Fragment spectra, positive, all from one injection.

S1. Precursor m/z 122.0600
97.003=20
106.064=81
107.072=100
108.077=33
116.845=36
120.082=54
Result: Ion formula probably C7H8NO+. This scan alone may not settle the call. Some main peaks are unassigned, so the spectrum may be mixed. It comes off at 518 s.

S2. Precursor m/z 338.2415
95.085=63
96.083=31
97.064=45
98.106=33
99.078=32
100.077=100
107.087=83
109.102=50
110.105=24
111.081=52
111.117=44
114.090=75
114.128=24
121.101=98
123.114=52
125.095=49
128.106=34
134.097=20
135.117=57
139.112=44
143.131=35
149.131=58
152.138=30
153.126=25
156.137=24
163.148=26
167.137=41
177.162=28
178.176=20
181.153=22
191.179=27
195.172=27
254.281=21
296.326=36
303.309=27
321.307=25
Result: By mass alone: 114.128 C7H16N+, 111.117 C8H15+, 107.087 C8H11+. Formula candidates: C18H32N3O3+, score 0.22. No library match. It comes off at 497 s.

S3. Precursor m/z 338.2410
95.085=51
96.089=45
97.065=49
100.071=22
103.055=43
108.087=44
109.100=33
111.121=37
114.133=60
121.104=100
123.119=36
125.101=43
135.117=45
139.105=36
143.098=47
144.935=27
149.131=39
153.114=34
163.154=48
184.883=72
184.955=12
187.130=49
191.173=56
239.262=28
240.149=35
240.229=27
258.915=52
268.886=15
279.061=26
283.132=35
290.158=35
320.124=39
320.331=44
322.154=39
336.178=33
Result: By mass alone: 163.154 C6H19N4O+, 123.119 C9H15+. Formula: undetermined. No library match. It comes off at 494 s.

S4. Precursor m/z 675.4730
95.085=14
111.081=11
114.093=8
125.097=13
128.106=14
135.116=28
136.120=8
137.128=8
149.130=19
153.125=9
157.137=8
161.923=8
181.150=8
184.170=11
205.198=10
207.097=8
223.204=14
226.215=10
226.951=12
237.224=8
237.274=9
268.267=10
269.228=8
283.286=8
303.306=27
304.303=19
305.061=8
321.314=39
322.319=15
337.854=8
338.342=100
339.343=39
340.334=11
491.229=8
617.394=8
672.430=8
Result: By mass alone: 114.093 C6H12NO+. Formula: undetermined. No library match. It comes off at 497 s.

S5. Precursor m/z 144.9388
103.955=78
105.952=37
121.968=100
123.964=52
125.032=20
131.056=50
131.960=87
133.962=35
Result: Reads as inorganic or metal-containing ion. It comes off at 505 s.

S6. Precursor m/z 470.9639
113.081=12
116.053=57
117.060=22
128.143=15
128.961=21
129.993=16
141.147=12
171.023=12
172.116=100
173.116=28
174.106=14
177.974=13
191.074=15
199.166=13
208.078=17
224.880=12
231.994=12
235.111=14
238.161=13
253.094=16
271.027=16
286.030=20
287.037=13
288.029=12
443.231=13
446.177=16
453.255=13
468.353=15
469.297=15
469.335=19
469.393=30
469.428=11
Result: By mass alone: 128.143 C8H18N+, 113.081 C4H9N4+. Formula: undetermined. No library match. It comes off at 518 s.

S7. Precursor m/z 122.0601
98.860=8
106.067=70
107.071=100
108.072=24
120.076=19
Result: Ion formula probably C7H8NO+. This scan alone may not settle the call. Some main peaks are unassigned, so the spectrum may be mixed. It comes off at 536 s.

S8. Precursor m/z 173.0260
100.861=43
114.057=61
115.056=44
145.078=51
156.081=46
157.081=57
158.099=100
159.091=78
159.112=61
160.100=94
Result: Ion formula probably C7H9O3S+. Some main peaks are unassigned, so the spectrum may be mixed. It comes off at 503 s.

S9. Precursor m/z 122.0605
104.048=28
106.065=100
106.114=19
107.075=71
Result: Ion formula probably C7H8NO+. This scan alone may not settle the call. It comes off at 501 s.

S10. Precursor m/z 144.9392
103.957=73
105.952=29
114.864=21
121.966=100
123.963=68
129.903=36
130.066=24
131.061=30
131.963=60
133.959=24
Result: Reads as inorganic or metal-containing ion. It comes off at 508 s.

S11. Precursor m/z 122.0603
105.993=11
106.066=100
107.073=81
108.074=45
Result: Ion formula probably C7H8NO+. This scan alone may not settle the call. It comes off at 519 s.

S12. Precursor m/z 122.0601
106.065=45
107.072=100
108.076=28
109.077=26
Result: Ion formula probably C7H8NO+. This scan alone may not settle the call. Some main peaks are unassigned, so the spectrum may be mixed. It comes off at 534 s.

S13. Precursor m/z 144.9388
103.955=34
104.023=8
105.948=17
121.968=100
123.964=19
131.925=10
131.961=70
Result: Reads as inorganic or metal-containing ion. It comes off at 523 s.

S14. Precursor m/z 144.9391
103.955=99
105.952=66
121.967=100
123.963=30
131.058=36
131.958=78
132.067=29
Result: Reads as inorganic or metal-containing ion. It comes off at 525 s.

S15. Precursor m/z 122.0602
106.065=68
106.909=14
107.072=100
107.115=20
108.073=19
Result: Ion formula probably C7H8NO+. This scan alone may not settle the call. Some main peaks are unassigned, so the spectrum may be mixed. It comes off at 516 s.

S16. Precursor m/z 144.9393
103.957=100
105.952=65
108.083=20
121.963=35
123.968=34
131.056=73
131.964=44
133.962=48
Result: Reads as inorganic or metal-containing ion. It comes off at 526 s.

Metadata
Acquired on: maXis
Preparation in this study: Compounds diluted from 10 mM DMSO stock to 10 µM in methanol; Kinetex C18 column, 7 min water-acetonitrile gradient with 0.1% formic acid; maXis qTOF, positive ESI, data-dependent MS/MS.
Run type: standard
Method: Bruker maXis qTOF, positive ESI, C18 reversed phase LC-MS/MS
Dataset: NIH Natural Products Library
